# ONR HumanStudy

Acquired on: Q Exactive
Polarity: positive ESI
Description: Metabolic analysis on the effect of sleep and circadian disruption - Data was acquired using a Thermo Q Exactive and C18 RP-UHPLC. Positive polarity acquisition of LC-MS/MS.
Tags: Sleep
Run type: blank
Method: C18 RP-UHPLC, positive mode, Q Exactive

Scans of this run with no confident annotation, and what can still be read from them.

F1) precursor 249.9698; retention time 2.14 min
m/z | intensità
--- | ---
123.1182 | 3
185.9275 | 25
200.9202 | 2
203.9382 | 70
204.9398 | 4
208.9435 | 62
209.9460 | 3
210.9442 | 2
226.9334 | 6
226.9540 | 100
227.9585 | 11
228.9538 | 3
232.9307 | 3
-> Likely inorganic or metal-containing ion. Confidence 0.80.

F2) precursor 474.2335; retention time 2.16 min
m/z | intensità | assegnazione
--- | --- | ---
81.0699 | 8 | C6H9+
84.0808 | 8 | C5H10N+
99.0438 | 6 | C5H7O2+
102.0911 | 9 | C5H12NO+
115.0403 | 8 | C5H7O3+
123.1168 | 30 | C9H15+
159.0650 | 22 | C7H11O4+
176.0938 | 4 | 
203.0581 | 5 | 
216.1229 | 100 | C10H18NO4+
217.1259 | 9 | 
260.1117 | 18 | C11H18NO6+
261.1198 | 4 | 
474.2339 | 26 | precursor
-> Best ion formula, uncertain: C22H36NO10+. Confidence 0.50.

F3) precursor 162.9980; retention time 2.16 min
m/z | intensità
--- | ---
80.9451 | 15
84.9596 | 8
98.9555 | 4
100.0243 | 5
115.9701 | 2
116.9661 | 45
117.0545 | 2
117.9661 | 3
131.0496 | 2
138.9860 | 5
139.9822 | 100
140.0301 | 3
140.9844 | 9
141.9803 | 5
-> Likely inorganic or metal-containing ion. Confidence 0.80.

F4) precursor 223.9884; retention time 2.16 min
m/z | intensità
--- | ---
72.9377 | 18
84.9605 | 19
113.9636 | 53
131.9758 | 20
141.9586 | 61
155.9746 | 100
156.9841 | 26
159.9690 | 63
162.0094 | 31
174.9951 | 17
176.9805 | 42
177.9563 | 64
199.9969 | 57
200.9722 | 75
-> Likely inorganic or metal-containing ion. Confidence 0.80.

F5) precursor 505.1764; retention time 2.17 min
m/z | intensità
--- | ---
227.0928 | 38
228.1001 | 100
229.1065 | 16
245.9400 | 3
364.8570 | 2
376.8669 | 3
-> Candidate ion formulas, none certain: C18H33O16+ (score 0.23, explains 80%).

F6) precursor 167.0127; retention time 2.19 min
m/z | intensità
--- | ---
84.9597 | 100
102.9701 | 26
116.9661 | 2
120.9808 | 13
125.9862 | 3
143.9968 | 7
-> Likely inorganic or metal-containing ion. Confidence 0.80.

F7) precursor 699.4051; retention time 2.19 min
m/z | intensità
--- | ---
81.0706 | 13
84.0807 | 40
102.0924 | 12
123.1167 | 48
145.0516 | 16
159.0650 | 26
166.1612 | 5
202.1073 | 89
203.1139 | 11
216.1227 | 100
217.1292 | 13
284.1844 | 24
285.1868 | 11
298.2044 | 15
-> Unassigned.

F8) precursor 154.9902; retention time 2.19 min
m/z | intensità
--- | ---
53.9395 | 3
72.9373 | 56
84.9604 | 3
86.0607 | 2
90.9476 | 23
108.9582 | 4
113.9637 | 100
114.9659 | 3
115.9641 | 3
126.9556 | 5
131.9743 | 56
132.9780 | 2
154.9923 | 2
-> Likely inorganic or metal-containing ion. Confidence 0.80.

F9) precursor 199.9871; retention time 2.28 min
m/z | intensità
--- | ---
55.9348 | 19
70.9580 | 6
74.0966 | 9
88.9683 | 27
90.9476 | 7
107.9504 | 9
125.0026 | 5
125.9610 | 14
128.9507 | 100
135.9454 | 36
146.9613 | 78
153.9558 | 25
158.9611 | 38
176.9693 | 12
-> Likely inorganic or metal-containing ion. Confidence 0.80.

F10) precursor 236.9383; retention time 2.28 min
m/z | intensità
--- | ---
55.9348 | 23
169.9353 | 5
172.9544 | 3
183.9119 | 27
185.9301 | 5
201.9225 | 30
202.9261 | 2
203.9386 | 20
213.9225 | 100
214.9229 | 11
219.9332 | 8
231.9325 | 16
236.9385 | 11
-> Likely inorganic or metal-containing ion. Confidence 0.80.

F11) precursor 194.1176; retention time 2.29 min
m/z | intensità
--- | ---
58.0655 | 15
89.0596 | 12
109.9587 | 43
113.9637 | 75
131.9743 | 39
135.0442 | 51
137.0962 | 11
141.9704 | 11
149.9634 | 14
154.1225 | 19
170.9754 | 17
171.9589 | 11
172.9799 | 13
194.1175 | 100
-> Best ion formula, uncertain: C11H16NO2+. Much of the strong signal is not assigned to this ion.

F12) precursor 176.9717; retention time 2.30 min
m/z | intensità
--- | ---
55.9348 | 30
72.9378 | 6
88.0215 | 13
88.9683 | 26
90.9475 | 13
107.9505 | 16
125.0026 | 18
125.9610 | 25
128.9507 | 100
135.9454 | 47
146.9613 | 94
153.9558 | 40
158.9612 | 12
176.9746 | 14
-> Likely inorganic or metal-containing ion. Confidence 0.80.

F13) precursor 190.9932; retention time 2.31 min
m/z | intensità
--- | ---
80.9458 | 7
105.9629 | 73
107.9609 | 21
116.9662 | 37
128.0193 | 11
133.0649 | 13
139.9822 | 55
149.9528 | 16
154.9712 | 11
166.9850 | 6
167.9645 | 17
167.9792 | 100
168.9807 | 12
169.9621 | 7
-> Likely inorganic or metal-containing ion. Confidence 0.80.

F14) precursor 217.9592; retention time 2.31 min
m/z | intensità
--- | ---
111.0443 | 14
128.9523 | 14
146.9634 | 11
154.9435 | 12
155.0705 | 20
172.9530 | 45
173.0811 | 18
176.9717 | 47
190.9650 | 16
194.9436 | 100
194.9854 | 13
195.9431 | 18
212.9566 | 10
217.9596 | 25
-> Likely inorganic or metal-containing ion. Confidence 0.80.

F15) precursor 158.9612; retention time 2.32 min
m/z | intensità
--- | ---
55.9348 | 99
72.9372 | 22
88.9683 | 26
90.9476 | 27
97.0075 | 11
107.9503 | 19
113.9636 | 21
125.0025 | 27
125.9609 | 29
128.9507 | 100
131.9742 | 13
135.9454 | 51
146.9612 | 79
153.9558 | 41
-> Likely inorganic or metal-containing ion. Confidence 0.80.
